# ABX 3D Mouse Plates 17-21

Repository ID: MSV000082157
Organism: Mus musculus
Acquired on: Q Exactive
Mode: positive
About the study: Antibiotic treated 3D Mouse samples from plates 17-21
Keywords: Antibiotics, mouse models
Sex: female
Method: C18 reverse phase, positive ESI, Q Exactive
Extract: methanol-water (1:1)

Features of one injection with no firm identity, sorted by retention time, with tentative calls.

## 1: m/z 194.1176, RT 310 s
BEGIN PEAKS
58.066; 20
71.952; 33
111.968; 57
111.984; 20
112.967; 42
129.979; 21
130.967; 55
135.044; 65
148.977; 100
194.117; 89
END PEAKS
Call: Ion formula C11H16NO2+; adduct and structure open. Some main peaks are unassigned, so the spectrum may be mixed.

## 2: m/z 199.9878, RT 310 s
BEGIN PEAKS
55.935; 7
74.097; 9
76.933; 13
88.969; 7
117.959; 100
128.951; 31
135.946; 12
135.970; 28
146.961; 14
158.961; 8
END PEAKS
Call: Reads as inorganic or metal-containing ion.

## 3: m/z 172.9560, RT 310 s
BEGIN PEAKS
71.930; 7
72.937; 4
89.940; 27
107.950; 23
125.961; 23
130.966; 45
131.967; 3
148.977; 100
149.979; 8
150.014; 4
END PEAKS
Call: Reads as inorganic or metal-containing ion.

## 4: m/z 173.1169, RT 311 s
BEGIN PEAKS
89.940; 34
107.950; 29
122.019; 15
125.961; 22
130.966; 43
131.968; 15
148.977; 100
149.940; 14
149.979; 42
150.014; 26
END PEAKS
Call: Best ion formula, uncertain: C9H17O3+. This scan alone may not settle the call. Some main peaks are unassigned, so the spectrum may be mixed.

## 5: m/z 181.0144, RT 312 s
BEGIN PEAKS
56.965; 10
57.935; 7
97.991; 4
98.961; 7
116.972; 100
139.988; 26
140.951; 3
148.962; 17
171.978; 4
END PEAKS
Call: Reads as inorganic or metal-containing ion.

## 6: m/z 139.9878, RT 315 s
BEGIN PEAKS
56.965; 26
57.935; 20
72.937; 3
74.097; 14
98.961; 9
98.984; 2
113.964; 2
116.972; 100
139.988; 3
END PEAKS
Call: Reads as inorganic or metal-containing ion.

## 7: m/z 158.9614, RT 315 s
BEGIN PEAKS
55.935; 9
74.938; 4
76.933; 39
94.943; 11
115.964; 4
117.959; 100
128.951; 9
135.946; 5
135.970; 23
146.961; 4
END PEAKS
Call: Reads as inorganic or metal-containing ion.

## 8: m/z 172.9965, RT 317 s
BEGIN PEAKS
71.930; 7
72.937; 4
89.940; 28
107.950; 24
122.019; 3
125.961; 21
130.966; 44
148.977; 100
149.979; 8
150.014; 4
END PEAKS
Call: Reads as inorganic or metal-containing ion.

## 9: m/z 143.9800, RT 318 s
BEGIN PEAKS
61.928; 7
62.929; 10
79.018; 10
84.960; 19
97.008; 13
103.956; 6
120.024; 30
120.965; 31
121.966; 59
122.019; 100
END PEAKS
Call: Reads as inorganic or metal-containing ion.

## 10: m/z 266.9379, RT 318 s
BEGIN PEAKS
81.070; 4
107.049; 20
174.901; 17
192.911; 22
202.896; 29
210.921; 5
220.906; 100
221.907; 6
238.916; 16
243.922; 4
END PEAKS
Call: Reads as inorganic or metal-containing ion.

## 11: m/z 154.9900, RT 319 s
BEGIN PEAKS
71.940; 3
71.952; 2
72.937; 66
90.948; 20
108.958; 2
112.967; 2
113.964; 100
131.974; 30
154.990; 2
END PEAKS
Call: Reads as inorganic or metal-containing ion.

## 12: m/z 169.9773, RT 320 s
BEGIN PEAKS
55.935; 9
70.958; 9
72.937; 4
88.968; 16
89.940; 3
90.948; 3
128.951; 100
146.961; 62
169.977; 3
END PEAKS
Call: Reads as inorganic or metal-containing ion.

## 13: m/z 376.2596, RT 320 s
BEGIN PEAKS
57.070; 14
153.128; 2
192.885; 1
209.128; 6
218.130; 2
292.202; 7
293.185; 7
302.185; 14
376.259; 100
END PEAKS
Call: Ion formula C21H34N3O3+; adduct and structure open.
Assigned peaks: m/z 376.259 precursor | m/z 293.185 C16H25N2O3+ (loss of C5H9N) | m/z 292.202 C16H26N3O2+ (loss of C5H8O) | m/z 218.130 C12H16N3O+ (loss of C9H18O2) | m/z 209.128 C11H17N2O2+ (loss of C10H17NO) | m/z 153.128 C10H17O+ | m/z 57.070 C4H9+

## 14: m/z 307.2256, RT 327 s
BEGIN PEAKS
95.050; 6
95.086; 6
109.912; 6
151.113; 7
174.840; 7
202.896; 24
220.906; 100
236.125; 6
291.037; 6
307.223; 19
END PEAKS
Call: Best ion formula, uncertain: C19H31O3+. This scan alone may not settle the call. Some main peaks are unassigned, so the spectrum may be mixed.

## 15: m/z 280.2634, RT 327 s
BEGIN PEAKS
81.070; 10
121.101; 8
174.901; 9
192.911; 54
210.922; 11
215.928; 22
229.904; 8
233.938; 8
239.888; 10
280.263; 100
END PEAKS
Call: Ion formula C18H34NO+; adduct and structure open. This scan alone may not settle the call.
